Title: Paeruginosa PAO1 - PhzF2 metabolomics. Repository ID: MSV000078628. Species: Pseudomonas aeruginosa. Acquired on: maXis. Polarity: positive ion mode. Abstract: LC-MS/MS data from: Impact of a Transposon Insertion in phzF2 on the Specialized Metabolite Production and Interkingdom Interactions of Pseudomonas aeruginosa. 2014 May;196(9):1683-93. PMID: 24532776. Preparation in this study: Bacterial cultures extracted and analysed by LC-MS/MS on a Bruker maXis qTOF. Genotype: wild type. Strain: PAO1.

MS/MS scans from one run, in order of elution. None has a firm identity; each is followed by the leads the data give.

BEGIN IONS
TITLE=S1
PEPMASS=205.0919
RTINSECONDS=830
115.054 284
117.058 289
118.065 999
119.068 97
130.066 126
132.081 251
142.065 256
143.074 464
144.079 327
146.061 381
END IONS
Small ions: 132.081 C9H10N+.

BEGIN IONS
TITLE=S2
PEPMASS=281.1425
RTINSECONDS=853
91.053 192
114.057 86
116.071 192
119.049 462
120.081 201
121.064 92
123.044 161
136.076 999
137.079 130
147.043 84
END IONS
Small ions: 120.081 C8H10N+.

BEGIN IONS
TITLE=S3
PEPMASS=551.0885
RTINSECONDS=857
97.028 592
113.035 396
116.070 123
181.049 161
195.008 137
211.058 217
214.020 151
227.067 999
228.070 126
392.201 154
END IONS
Small ions: 116.070 C5H10NO2+.

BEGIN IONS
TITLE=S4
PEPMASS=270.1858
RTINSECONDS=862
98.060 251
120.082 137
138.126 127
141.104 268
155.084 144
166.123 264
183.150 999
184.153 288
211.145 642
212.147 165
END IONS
Not annotated.

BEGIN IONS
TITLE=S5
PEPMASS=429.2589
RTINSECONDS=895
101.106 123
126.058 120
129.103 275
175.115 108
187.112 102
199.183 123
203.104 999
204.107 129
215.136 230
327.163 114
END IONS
Small ions: 101.106 C5H13N2+.

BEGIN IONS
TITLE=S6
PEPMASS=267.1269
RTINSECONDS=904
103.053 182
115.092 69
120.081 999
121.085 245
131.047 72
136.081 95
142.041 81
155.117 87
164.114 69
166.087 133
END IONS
Small ions: 120.081 C8H10N+.

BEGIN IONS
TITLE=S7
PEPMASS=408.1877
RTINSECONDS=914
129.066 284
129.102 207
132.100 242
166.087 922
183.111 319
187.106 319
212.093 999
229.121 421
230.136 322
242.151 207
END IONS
Not annotated.

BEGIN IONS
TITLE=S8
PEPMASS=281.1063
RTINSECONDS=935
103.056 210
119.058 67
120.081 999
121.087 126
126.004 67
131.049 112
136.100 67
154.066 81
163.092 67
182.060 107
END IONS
Small ions: 120.081 C8H10N+.

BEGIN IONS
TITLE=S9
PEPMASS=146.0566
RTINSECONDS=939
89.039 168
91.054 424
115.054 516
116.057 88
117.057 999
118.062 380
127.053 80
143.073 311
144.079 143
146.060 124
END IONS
No confident match or formula.

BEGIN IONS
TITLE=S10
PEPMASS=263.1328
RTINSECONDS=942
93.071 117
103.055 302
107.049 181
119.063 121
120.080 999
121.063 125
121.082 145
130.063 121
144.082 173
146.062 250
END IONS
Small ions: 103.055 C8H7+, 93.071 C7H9+.

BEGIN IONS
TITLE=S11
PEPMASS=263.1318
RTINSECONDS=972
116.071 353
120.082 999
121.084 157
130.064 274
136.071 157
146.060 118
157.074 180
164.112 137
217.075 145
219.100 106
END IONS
Small ions: 120.082 C8H10N+.

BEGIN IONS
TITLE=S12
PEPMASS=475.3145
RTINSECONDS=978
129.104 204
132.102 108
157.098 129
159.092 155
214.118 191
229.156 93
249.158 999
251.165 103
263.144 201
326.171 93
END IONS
Small ions: 129.104 C6H13N2O+.

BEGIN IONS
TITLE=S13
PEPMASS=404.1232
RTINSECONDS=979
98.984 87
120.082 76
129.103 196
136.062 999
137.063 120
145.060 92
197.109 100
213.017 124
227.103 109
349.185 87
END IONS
Small ions: 145.060 C5H9N2O3+.

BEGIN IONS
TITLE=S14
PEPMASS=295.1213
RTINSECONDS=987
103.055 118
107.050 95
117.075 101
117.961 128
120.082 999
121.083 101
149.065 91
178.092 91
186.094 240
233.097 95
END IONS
Small ions: 120.082 C8H10N+, 103.055 C8H7+.

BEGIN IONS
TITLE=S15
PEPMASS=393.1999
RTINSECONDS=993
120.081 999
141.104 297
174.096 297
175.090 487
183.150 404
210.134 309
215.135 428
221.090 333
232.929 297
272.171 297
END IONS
No confident match or formula.

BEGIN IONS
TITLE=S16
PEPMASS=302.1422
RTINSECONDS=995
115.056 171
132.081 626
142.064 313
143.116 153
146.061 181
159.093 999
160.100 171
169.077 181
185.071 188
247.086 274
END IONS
Unknown.

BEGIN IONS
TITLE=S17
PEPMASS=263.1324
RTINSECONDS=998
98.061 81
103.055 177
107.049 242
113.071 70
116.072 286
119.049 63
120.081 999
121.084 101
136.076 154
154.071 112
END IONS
Small ions: 120.081 C8H10N+, 103.055 C8H7+.

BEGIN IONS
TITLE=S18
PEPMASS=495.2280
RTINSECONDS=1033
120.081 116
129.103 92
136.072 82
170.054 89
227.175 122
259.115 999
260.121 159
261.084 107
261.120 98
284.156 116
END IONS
Small ions: 129.103 C6H13N2O+, 120.081 C8H10N+.

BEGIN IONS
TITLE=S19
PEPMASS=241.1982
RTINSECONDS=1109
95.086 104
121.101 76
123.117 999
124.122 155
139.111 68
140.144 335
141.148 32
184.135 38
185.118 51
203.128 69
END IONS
Small ions: 123.117 C9H15+, 95.086 C7H11+.

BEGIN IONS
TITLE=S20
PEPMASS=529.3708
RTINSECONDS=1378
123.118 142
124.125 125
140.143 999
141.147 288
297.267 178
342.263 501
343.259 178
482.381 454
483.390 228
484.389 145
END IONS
Small ions: 140.143 C9H18N+, 123.118 C9H15+. Formula candidates: C28H53N2O5S+ (81% of fragment height).

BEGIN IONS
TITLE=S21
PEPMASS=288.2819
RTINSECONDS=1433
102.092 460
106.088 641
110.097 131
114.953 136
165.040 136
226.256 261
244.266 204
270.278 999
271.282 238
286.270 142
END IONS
Unassigned.

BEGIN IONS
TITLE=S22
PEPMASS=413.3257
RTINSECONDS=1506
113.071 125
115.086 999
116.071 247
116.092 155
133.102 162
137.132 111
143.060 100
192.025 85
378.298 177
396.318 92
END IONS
Small ions: 133.102 C10H13+, 116.071 C5H10NO2+, 115.086 C5H11N2O+, 113.071 C5H9N2O+.

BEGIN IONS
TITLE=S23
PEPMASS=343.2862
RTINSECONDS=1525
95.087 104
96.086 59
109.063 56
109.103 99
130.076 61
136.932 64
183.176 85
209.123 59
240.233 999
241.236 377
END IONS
Small ions: 95.087 C7H11+.

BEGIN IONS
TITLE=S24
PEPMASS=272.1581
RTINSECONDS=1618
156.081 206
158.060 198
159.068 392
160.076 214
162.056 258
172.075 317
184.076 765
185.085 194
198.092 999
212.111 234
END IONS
Unknown.

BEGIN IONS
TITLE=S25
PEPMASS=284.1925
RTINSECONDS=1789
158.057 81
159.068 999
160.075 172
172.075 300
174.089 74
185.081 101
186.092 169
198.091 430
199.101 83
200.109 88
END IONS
Unassigned.

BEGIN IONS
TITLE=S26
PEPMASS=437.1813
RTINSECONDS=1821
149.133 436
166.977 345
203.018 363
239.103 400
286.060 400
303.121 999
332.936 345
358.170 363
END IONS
Tentative composition C20H30NaO9+. (p = 0.70)

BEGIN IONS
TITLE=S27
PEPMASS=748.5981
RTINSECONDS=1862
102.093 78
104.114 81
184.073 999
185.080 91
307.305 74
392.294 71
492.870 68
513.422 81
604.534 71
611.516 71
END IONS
Small ions: 102.093 C5H12NO+.

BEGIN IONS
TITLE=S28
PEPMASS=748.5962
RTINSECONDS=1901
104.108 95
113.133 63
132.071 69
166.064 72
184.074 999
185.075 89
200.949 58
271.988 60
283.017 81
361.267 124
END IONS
A weak lead: PC 33:0, C41H82NO8P, [M+H]+. (p = 0.59)

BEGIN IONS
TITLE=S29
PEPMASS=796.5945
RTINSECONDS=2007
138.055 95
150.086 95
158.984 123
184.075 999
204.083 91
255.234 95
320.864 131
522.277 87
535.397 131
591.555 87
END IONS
Tentative composition C45H83NO8P+. This scan alone may not settle the call. (p = 0.79)

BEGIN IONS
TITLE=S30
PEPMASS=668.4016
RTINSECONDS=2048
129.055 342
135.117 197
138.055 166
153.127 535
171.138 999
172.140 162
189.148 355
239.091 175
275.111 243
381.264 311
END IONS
Small ions: 135.117 C10H15+.

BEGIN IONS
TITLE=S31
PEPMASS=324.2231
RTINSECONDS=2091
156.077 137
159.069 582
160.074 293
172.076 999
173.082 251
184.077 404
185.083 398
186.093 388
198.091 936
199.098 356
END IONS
Unassigned.

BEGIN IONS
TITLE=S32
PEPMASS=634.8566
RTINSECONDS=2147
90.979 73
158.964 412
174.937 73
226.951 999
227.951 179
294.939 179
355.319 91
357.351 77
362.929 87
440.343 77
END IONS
Reads as inorganic or metal-containing ion. (p = 0.80)

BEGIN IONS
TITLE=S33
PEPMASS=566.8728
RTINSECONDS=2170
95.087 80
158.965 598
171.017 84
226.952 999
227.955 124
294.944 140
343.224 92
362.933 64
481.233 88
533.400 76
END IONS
Reads as inorganic or metal-containing ion. (p = 0.80)

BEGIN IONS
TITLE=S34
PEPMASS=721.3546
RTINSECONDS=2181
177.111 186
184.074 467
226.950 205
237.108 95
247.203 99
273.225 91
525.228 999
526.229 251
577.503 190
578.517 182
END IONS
Unassigned.
